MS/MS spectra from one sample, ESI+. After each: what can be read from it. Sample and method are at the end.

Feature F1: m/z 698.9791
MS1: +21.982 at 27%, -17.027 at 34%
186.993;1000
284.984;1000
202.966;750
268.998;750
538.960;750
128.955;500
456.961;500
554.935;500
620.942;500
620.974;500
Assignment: Reads as inorganic or metal-containing ion. RT 326 s.

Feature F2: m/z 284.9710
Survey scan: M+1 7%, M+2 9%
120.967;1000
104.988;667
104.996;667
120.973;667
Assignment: Reads as inorganic or metal-containing ion. This scan alone may not settle the call. RT 326 s.

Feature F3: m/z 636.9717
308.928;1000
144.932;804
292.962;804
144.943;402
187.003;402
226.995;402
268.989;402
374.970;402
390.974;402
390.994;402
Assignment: Reads as inorganic or metal-containing ion. The spectrum may be mixed. RT 326 s.

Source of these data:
Source: Homo sapiens
Mass spectrometer: ABI Sciex 6600 TripleTOF
Strain: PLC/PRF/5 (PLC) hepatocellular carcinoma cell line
Material: Cultured cells
Genotype: circLARP2 knockout
Run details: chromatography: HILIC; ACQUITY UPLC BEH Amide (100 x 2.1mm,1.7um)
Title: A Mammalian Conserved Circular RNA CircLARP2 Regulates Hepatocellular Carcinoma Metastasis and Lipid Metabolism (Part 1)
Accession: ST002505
